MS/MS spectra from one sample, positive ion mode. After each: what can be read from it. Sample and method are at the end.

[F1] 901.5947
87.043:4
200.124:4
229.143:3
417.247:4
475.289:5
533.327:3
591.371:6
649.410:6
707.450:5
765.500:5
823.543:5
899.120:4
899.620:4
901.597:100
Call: By mass alone: 87.043 C4H7O2+. Formula: undetermined. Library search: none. tR 11.1 min.

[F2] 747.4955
148.998:99 "C2H7NaO4P+"
467.252:14 "C23H41NaO6P+"
575.500:12
579.531:11
599.497:16
601.520:47 "C39H69O4+"
602.520:17
603.526:22
621.487:28
622.483:15
623.500:31 "C39H68NaO4+"
624.505:20 "C39H69NaO4+•"
745.472:45
747.498:100 "C41H73NaO8P+ (precursor)"
Call: Likely formula C41H73O8P ([M+Na]+, ion C41H73NaO8P+). Class: Glycerophospholipids. (p = 0.88). tR 10.5 min.
Candidates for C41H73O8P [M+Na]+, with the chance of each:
30% CCCCCC=CCC=CCCCCCCCC(=O)OCC(COP(=O)(O)OCC)OC(=O)CCCCCCCC=CCC=CCCCCC
11% CCCCCC=CCC=CCC=CCC=CCCCC(=O)OC(COC(=O)CCCCCCCCCCCCCCC)COP(=O)(O)OCC
59% something else

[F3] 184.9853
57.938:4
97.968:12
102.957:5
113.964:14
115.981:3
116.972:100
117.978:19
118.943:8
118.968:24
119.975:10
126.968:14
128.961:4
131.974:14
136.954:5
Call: Likely inorganic or metal-containing ion. (p = 0.80). tR 13.3 min.

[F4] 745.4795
148.997:100 "C2H7NaO4P+"
467.256:12
575.506:11
597.486:16
598.491:10
599.492:13
601.520:20
603.530:37
604.539:14
619.469:40
620.472:18
621.488:16 "C39H66NaO4+"
623.500:18 "C39H68NaO4+"
745.481:87 "C41H71NaO8P+ (precursor)"
Call: Likely formula C41H71O8P ([M+Na]+, ion C41H71NaO8P+). A better scan would help confirm this. (p = 0.85). tR 11.2 min.
Candidates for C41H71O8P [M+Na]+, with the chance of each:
30% CCC=CCC=CCC=CCCCCCCCC(=O)OC(COC(=O)CCCCCCCC=CCC=CCCCCC)COP(=O)(O)OCC
70% something else

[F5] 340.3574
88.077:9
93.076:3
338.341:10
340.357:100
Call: The ion is C22H46NO+. tR 10.0 min.

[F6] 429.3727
135.078:5
149.096:11 "C10H13O+"
163.113:15
164.084:5
165.090:100 "C10H13O2+"
166.093:10
177.092:18
191.106:19 "C12H15O2+"
205.123:21 "C13H17O2+"
206.126:6
215.141:4
219.137:13
247.167:5
429.372:16 "C29H49O2+ (precursor)"
Call: The ion is C29H49O2+. Class: Prenol lipids. A better scan would help confirm this. (p = 0.94). tR 10.7 min.
Candidates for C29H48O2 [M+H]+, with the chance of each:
30% C=C(C)CCCC(C)CCCC(C)CCCC1(C)CCc2c(C)c(O)c(C)c(C)c2O1
3% C=C(C)C(CCC(C)CCCC(C)C)CCC1(C)CCc2c(C)c(O)c(C)c(C)c2O1
67% something else

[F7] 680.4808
365.141:17
439.191:15
495.264:69 "C30H40O4P+"
496.274:46 "C30H41O4P+•"
551.326:83 "C34H48O4P+"
552.334:43 "C34H49O4P+•"
607.391:100 "C38H56O4P+"
608.394:19
663.455:65 "C42H64O4P+"
664.458:23
677.411:62
677.457:40
677.790:36
678.409:43
Call: [M+NH4]+ of C42H63O4P, probably Tris(2,4-di-tert-butylphenyl)phosphate, CC(C)(C)c1ccc(OP(=O)(Oc2ccc(C(C)(C)C)cc2C(C)(C)C)Oc2ccc(C(C)(C)C)cc2C(C)(C)C)c(C(C)(C)C)c1. Class: Organic phosphoric acids and derivatives. (p = 0.78). tR 11.9 min.
Candidates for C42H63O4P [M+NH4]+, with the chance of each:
78% Tris(2,4-di-tert-butylphenyl)phosphate, CC(C)(C)c1ccc(OP(=O)(Oc2ccc(C(C)(C)C)cc2C(C)(C)C)Oc2ccc(C(C)(C)C)cc2C(C)(C)C)c(C(C)(C)C)c1
22% something else

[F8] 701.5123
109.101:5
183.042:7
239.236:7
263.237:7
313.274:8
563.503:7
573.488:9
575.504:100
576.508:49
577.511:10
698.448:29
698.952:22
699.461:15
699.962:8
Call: [M+H]+ of C39H73O8P; a weak lead is 1-palmitoyl-2-linoleoyl-glycero-3-phosphoethanol, CCCCCC=CCC=CCCCCCCCC(=O)OC(COC(=O)CCCCCCCCCCCCCCC)COP(=O)(O)OCC or something close to it. tR 10.0 min.

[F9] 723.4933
148.997:100 "C2H7NaO4P+"
167.007:8 "C2H9NaO5P+"
467.254:10 "C23H41NaO6P+"
575.498:27
576.507:16
597.483:67
598.490:37 "C37H67NaO4+•"
599.502:16 "C37H68NaO4+"
601.517:16 "C37H70NaO4+"
720.010:18
720.509:15
721.479:21
721.823:14
723.495:80 "C39H73NaO8P+ (precursor)"
Call: [M+Na]+ of C39H73O8P; a weak lead is CCCCCC=CCC=CCCCCCCCC(=O)OCC(COP(=O)(O)OCC)OC(=O)CCCCCCCCCCCCCCC or something close to it. (p = 0.52). tR 11.6 min.
Candidates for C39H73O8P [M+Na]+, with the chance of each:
30% 1-palmitoyl-2-linoleoyl-glycero-3-phosphoethanol, CCCCCC=CCC=CCCCCCCCC(=O)OC(COC(=O)CCCCCCCCCCCCCCC)COP(=O)(O)OCC
20% CCCCCC=CCC=CCCCCCCCC(=O)OCC(COP(=O)(O)OCC)OC(=O)CCCCCCCCCCCCCCC
4% CCCCCC=CCC=CCCCCCCCC(=O)OC(COC(=O)C(C)CCCCCCCCCCCCC)COP(=O)(O)OCC
46% something else

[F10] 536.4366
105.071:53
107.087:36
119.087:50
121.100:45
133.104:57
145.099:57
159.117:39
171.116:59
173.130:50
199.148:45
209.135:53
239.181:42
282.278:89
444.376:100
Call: By mass alone: 159.117 C12H15+, 121.100 C9H13+. Formula: undetermined. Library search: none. tR 10.2 min.

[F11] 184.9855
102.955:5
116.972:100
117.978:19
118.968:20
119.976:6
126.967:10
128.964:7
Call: Likely inorganic or metal-containing ion. (p = 0.80). tR 12.2 min.

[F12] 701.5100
109.101:5 "C8H13+"
123.120:4
183.043:9
239.237:8 "C16H31O+"
263.236:8 "C18H31O+"
313.273:11 "C19H37O3+"
337.275:6 "C21H37O3+"
573.489:9 "C37H65O4+"
575.505:100 "C37H67O4+"
576.508:41
577.509:12
698.489:16
698.984:13
699.486:8
Call: Likely formula C39H73O8P ([M+H]+, ion C39H74O8P+). (p = 0.98). tR 10.7 min.
Candidates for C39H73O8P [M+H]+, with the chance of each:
30% 1-palmitoyl-2-linoleoyl-glycero-3-phosphoethanol, CCCCCC=CCC=CCCCCCCCC(=O)OC(COC(=O)CCCCCCCCCCCCCCC)COP(=O)(O)OCC
13% CCCCCC=CCC=CCCCCCCCC(=O)OCC(COP(=O)(O)OCC)OC(=O)CCCCCCCCCCCCCCC
3% CCCCCC=CCC=CCCCCCCCC(=O)OC(COC(=O)C(C)CCCCCCCCCCCCC)COP(=O)(O)OCC
54% something else

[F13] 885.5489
547.235:60 "C33H31N4O4+"
548.238:23
549.243:5
579.265:8
580.269:4
606.248:27 "C35H34N4O6+•"
607.255:100 "C35H35N4O6+"
608.257:39
609.266:8
857.556:4
885.554:56 "C55H73N4O6+ (precursor)"
Call: Likely formula C55H72N4O6 ([M+H]+, ion C55H73N4O6+). (p = 0.90). tR 13.0 min.
Candidates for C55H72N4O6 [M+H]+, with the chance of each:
30% C=CC1=C(C)C2=NC1=CC1=NC(=C(CC)C1=CO)C=c1[nH]c3c(c1C)C(=O)C(C(=O)OC)C=3C1=NC(=C2)C(C)C1CCC(=O)OCC=C(C)CCCC(C)CCCC(C)CCCC(C)C
7% C=CC1=C(C)C2=NC1=CC1=NC(=CC3=NC4=C(C5=NC(=C2)C(C)C5CCC(=O)OCC=C(C)CCCC(C)CCCC(C)CCCC(C)C)C(O)(C(=O)OC)C(=O)C4=C3C)C(CC)=C1C
4% C=CC1=C2C=C3N=C(C=c4[nH]c5c(c4C)C(=O)C(C(=O)OC)C=5C4=NC(=CC(=N2)C1=CO)C(C)C4CCC(=O)OCC=C(C)CCCC(C)CCCC(C)CCCC(C)C)C(CC)=C3C
59% something else

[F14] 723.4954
123.117:12 "C9H15+"
148.997:100 "C2H7NaO4P+"
337.272:12
575.503:35
597.486:59
598.488:16
599.502:45 "C37H68NaO4+"
600.504:14
601.519:56 "C37H70NaO4+"
602.517:13
720.498:23
721.001:14
721.477:12
723.497:74 "C39H73NaO8P+ (precursor)"
Call: [M+Na]+ of C39H73O8P; a weak lead is CCCCCC=CCC=CCCCCCCCC(=O)OCC(COP(=O)(O)OCC)OC(=O)CCCCCCCCCCCCCCC or something close to it. (p = 0.52). tR 10.6 min.
Candidates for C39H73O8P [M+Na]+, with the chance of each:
19% 1-palmitoyl-2-linoleoyl-glycero-3-phosphoethanol, CCCCCC=CCC=CCCCCCCCC(=O)OC(COC(=O)CCCCCCCCCCCCCCC)COP(=O)(O)OCC
11% CCCCCC=CCC=CCCCCCCCC(=O)OCC(COP(=O)(O)OCC)OC(=O)CCCCCCCCCCCCCCC
4% CCCCCC=CCC=CCCCCCCCC(=O)OC(COC(=O)C(C)CCCCCCCCCCCCC)COP(=O)(O)OCC
3% CCCCCC=CCC=CCCCCCCCCCC(=O)OC(COC(=O)CCCCCCCCCCCCC)COP(=O)(O)OCC
3% CCCCC=CCC=CCCCCCCCC(=O)OC(COC(=O)CCCCCCCCCCCCCCCC)COP(=O)(O)OCC
60% something else

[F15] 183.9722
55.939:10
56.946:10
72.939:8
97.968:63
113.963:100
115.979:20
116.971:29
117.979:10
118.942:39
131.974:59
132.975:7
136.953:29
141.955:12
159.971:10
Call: Likely inorganic or metal-containing ion. (p = 0.80). tR 13.6 min.

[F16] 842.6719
262.252:22 "C18H32N+"
263.239:8
280.262:39 "C18H34NO+"
298.273:18 "C18H36NO2+"
644.600:17 "C42H78NO3+"
645.603:8
662.608:100 "C42H80NO4+"
663.612:52
664.617:10
680.619:52 "C42H82NO5+"
681.621:26 "C46H81O3+"
838.645:15
839.642:31
840.642:9
Call: Tentatively the lipid HexCer 42:2;O4 (C48H91NO10, [M+H]+). (p = 0.63). tR 11.4 min.

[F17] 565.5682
281.294:17
282.279:89 "C18H36NO+"
283.284:25
299.307:25 "C18H39N2O+"
300.309:4
309.328:17 "C20H41N2+"
310.311:100 "C20H40NO+"
311.314:22
327.336:26 "C20H43N2O+"
328.340:8
562.628:5
563.381:4
565.568:14 "C36H73N2O2+ (precursor)"
Call: Likely N-[2-(hexadecanoylamino)ethyl]octadecanamide, CCCCCCCCCCCCCCCCCC(=O)NCCNC(=O)CCCCCCCCCCCCCCC or a close isomer (C36H72N2O2, [M+H]+). (p = 0.73). tR 13.1 min.
Candidates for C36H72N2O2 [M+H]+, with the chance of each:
73% N-[2-(hexadecanoylamino)ethyl]octadecanamide, CCCCCCCCCCCCCCCCCC(=O)NCCNC(=O)CCCCCCCCCCCCCCC
27% something else

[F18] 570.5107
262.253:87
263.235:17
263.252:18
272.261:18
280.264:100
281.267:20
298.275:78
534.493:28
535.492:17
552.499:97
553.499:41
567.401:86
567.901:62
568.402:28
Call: Neutral losses: H2O to 552.499. Candidate ion formulas, none certain: C34H68NO5+ 0.93. The first would be C34H67NO5 as [M+H]+. Under C34H68NO5+: assigned ions: 552.499 C34H66NO4+, 298.275 C18H36NO2+, 280.264 C18H34NO+, 262.253 C18H32N+. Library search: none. tR 10.4 min.

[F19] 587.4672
109.102:13 "C8H13+"
123.117:12 "C9H15+"
133.099:11
135.116:17 "C10H15+"
147.118:15 "C11H15+"
149.133:11 "C11H17+"
261.224:22
309.241:31 "C19H33O3+"
335.257:40 "C21H35O3+"
337.276:12
495.418:11 "C34H55O2+"
569.459:23 "C37H61O4+"
570.457:12
587.469:100 "C37H63O5+ (precursor)"
Call: Ion formula probably C37H63O5+. tR 10.1 min.

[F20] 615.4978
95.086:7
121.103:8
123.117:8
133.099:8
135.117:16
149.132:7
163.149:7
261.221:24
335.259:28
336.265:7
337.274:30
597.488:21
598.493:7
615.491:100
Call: Neutral losses: H2O to 597.488. By mass alone: 149.132 C11H17+, 135.117 C10H15+, 123.117 C9H15+, 95.086 C7H11+. Formula: undetermined. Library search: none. tR 10.0 min.

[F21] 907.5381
553.222:100
554.225:35
555.226:8
597.212:10 "C34H30N4NaO5+"
598.220:4
628.227:5
629.238:53
630.240:19
631.245:5
907.535:46 "C55H72N4NaO6+ (precursor)"
Call: Ion formula probably C55H72N4NaO6+. (p = 0.51). tR 13.0 min.
Candidates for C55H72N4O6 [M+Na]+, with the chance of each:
13% Pheophytin-b, C=Cc1c(C)c2cc3nc(c4c5[nH]c(cc6nc(cc1[nH]2)C(C=O)=C6CC)c(C)c5C(=O)C4C(=O)OC)C(CCC(=O)OCC=C(C)CCCC(C)CCCC(C)CCCC(C)C)C3C
87% something else

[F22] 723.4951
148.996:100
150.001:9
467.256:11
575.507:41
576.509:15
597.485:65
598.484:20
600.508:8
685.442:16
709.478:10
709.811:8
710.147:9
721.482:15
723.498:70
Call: Ion formula probably C41H72O8P+. Another ion of the same compound would help confirm this. tR 12.5 min.

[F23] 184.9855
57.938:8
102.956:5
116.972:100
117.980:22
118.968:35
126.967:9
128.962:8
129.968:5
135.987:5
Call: Likely inorganic or metal-containing ion. (p = 0.80). tR 11.6 min.

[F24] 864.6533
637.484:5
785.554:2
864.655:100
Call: The ion is C48H91NNaO10+. Another ion of the same compound would help confirm this. tR 11.4 min.

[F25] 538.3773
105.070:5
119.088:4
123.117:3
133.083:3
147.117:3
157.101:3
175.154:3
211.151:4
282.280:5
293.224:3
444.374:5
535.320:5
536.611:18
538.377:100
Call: By mass alone: 157.101 C12H13+, 147.117 C11H15+, 123.117 C9H15+, 105.070 C8H9+. Formula: undetermined. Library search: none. tR 10.1 min.

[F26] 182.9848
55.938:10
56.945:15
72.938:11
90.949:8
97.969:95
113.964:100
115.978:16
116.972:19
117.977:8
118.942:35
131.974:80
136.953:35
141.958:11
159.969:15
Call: Likely inorganic or metal-containing ion. (p = 0.80). tR 13.5 min.

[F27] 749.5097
148.997:59 "C2H7NaO4P+"
309.243:9 "C19H33O3+"
467.249:10
491.263:7
575.503:7
599.511:8
601.522:11 "C39H69O4+"
621.484:19
622.493:12
623.501:21
624.503:12
746.472:11
747.500:100
749.510:42 "C41H75NaO8P+ (precursor)"
Call: The ion is C41H75NaO8P+. (p = 0.98). tR 10.4 min.

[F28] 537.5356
281.294:15 "C18H37N2+"
282.279:100 "C18H36NO+"
283.284:20
299.306:21 "C18H39N2O+"
300.308:5
535.325:3
537.535:4 "C34H69N2O2+ (precursor)"
Call: [M+H]+ of C34H68N2O2; a weak lead is N-[2-(hexadecanoylamino)ethyl]hexadecanamide, CCCCCCCCCCCCCCCC(=O)NCCNC(=O)CCCCCCCCCCCCCCC or something close to it. (p = 0.68). tR 12.0 min.
Candidates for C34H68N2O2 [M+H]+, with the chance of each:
68% N-[2-(hexadecanoylamino)ethyl]hexadecanamide, CCCCCCCCCCCCCCCC(=O)NCCNC(=O)CCCCCCCCCCCCCCC
32% something else

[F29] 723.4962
148.997:100 "C2H7NaO4P+"
183.039:11
263.235:13 "C16H32NaO+"
337.274:15 "C21H37O3+"
575.501:29
576.508:16
595.469:14
597.487:61
598.490:25
599.503:74 "C37H68NaO4+"
600.501:28
601.517:71 "C37H70NaO4+"
602.525:15
723.494:82 "C39H73NaO8P+ (precursor)"
Call: Ion formula probably C39H73NaO8P+. Another ion of the same compound would help confirm this. (p = 0.69). tR 10.1 min.

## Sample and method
Source given for the study: food metagenome
Mass spectrometer: maXis
Preparation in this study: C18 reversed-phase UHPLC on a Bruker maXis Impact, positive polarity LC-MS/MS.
Material: baby arugula
Method: maXis Impact C18 RP-UHPLC positive mode
Setting: food
Study: GFOP CMI workshop test data
